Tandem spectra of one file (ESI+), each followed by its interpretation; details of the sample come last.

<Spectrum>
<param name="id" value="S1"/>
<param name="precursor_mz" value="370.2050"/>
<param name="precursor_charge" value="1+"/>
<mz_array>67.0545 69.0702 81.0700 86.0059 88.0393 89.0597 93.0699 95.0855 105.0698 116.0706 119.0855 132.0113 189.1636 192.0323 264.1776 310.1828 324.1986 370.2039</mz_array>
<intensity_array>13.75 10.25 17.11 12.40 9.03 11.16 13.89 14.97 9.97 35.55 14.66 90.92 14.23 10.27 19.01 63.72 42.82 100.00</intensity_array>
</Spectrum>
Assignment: Peaks explained: 310.1828 C17H28NO2S+, 132.0113 C4H6NO2S+. Ion C19H32NO4S+, likely [M+H]+ of C19H31NO4S; structure open. Likely class: Carboxylic acids and derivatives. Observed at 5.0 min.

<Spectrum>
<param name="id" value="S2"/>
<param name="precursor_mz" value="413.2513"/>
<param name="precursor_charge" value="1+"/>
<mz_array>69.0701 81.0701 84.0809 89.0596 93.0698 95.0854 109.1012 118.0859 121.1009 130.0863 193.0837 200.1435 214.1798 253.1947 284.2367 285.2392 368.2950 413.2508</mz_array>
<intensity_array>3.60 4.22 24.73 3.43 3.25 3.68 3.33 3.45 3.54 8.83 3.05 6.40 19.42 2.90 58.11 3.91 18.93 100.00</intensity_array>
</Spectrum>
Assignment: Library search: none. Formula: undetermined. Low-mass fragments fit 130.0863 C6H12NO2+, 84.0809 C5H10N+, 81.0701 C6H9+. Often a marker: 84.0809 (lysine or pipecolate immonium); isomers are possible. Observed at 5.1 min.

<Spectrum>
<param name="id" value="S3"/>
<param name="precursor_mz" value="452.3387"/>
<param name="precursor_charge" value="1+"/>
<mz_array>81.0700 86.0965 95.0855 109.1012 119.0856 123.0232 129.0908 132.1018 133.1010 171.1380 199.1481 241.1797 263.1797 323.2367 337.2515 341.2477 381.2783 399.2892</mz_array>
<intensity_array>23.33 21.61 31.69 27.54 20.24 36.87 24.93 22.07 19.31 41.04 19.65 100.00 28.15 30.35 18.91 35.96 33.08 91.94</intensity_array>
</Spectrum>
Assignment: Best ion formula, uncertain: C26H46NO5+. Likely class: Steroids and steroid derivatives. Observed at 5.1 min.

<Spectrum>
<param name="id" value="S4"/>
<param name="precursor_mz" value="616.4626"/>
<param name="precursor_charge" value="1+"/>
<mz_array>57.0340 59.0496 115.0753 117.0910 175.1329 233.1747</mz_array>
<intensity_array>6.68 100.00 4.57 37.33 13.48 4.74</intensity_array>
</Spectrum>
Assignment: Main product ions: 117.0910 C6H13O2+, 59.0496 C3H7O+. Likely PPG (10), CC(O)COC(C)COC(C)COC(C)COC(C)COC(C)COC(C)COC(C)COC(C)COC(C)CO (C30H62O11, [M+NH4]+). Likely class: Organooxygen compounds. Observed at 5.2 min.
Structure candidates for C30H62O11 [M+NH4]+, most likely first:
  PPG (10), CC(O)COC(C)COC(C)COC(C)COC(C)COC(C)COC(C)COC(C)COC(C)COC(C)CO 81%
  CC(O)COC(C)COC(C)COC(C)COC(C)COCC(C)OCC(C)OCC(C)OCC(C)OCC(C)O 6%
  not listed 13%

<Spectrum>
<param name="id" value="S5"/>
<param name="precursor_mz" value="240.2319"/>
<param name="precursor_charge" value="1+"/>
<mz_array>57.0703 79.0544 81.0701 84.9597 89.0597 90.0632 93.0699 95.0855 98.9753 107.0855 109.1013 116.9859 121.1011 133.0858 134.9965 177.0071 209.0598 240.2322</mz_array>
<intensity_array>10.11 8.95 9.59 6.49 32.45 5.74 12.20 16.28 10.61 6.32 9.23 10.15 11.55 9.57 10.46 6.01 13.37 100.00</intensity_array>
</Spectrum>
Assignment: Best ion formula, uncertain: C15H30NO+. Possibly formed in the source. Observed at 5.0 min.

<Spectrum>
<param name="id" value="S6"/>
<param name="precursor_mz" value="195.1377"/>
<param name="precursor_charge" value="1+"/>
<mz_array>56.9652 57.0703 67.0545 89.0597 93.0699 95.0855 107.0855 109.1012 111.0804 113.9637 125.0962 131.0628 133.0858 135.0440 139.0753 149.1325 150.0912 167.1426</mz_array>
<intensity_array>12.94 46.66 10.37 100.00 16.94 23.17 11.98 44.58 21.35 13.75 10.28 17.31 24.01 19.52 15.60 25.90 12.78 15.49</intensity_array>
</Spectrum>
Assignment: Fragment formulas: 149.1325 C11H17+, 109.1012 C8H13+, 57.0703 C4H9+. Ion C12H19O2+, likely [M+H]+ of C12H18O2; structure open. Observed at 5.1 min.

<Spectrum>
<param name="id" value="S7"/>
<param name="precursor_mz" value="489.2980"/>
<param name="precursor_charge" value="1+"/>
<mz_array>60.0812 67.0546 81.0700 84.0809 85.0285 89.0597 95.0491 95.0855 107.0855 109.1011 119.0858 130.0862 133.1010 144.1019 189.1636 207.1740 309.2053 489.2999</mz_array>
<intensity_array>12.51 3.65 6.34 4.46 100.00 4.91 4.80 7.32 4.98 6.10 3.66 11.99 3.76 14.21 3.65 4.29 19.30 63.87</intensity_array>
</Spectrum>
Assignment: Best ion formula, uncertain: C27H46KO5+. This ion alone may not settle the call. Observed at 5.0 min.

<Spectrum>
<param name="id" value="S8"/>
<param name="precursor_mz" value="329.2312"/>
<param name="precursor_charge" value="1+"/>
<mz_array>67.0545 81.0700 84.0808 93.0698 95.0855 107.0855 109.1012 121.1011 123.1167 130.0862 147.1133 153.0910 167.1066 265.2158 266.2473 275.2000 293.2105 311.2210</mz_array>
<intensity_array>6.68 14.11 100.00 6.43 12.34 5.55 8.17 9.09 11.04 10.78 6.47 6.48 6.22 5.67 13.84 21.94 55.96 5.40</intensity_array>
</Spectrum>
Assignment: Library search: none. Formula: undetermined. Mass differences fit 2 H2O to 293.2105, 3 H2O to 275.2000. Low-mass fragments fit 95.0855 C7H11+, 84.0808 C5H10N+, 81.0700 C6H9+. Often a marker: 84.0808 (lysine or pipecolate immonium); isomers are possible. Observed at 5.2 min.

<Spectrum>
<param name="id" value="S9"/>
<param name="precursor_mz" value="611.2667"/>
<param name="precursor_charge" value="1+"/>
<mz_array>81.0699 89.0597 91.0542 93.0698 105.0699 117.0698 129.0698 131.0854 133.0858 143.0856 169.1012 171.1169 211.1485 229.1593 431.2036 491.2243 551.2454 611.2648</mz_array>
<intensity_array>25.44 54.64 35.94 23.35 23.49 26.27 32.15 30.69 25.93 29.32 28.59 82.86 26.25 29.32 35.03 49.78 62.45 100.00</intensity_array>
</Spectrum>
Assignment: Best ion formula, uncertain: C28H44NaO13+. Observed at 5.1 min.

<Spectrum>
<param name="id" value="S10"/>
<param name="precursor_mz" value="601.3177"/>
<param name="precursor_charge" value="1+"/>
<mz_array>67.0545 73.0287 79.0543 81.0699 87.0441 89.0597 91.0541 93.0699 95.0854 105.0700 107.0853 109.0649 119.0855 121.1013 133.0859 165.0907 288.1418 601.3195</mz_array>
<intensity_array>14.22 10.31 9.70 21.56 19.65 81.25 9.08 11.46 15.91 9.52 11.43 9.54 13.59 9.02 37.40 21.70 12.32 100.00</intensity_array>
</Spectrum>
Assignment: Best ion formula, uncertain: C28H50NaO12+. This ion alone may not settle the call. Observed at 5.1 min.

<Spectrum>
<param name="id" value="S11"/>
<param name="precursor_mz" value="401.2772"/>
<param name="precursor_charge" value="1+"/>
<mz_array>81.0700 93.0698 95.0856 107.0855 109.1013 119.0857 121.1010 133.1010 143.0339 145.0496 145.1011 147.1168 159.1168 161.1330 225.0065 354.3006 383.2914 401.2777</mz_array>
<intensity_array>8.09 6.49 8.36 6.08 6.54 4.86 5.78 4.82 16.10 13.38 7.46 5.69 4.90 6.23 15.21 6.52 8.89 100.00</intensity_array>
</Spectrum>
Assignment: Ion C22H38N2NaO3+, likely [M+Na]+ of C22H38N2O3; structure open. This ion alone may not settle the call. Observed at 5.1 min.

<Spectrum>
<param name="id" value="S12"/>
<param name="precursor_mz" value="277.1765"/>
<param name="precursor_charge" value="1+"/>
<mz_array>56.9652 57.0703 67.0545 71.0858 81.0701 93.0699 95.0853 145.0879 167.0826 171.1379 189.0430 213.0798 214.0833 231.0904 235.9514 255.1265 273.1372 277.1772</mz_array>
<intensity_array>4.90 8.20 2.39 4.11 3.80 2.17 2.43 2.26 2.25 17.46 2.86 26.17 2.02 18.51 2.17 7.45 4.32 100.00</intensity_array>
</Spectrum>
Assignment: Ion C15H26NaO3+, likely [M+Na]+ of C15H26O3; structure open. Observed at 5.1 min.

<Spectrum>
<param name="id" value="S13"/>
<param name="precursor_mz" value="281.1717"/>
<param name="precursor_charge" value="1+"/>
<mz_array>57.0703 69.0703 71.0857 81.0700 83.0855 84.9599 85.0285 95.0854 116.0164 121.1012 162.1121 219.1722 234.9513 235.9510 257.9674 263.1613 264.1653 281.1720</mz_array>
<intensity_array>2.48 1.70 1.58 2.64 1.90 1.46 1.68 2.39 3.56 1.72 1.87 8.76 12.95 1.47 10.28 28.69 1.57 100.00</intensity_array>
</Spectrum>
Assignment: Best ion formula, uncertain: C14H26NaO4+. This scan alone may not settle the call. Observed at 5.1 min.

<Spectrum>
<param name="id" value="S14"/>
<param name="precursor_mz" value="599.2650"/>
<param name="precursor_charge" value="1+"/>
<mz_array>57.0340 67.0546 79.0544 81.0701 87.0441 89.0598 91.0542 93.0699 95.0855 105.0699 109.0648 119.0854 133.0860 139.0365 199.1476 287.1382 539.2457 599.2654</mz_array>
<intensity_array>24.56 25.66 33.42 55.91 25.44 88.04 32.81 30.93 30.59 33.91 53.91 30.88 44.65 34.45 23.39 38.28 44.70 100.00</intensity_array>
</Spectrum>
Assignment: Best ion formula, uncertain: C27H44NaO13+. This ion alone may not settle the call. Observed at 5.1 min.

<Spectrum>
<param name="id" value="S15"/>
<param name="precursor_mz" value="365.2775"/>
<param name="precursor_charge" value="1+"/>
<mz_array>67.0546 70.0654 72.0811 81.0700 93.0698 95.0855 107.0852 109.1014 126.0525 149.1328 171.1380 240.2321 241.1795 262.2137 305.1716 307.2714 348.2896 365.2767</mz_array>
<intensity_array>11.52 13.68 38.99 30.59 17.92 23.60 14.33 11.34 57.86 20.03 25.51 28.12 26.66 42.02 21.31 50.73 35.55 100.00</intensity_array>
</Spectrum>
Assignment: Main product ions: 307.2714 C17H36N2NaO+, 126.0525 C4H9NNaO2+. Likely Lauramidopropyl betaine, CCCCCCCCCCCC(=O)NCCC[N+](C)(C)CC(=O)[O-] or a close isomer (C19H38N2O3, [M+Na]+). Observed at 5.0 min.
Structure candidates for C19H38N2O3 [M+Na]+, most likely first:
  Lauramidopropyl betaine, CCCCCCCCCCCC(=O)NCCC[N+](C)(C)CC(=O)[O-] 87%
  not listed 13%

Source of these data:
Sample origin: Homo sapiens
Mass spectrometer: Q Exactive
Study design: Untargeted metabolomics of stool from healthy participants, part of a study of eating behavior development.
Material: stool
Method: C18 RP-UHPLC, Q Exactive, positive mode
Clinical group: healthy
Extract: ethanol-water (9:1)
Study: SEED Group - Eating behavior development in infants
Keywords: Metabolomics
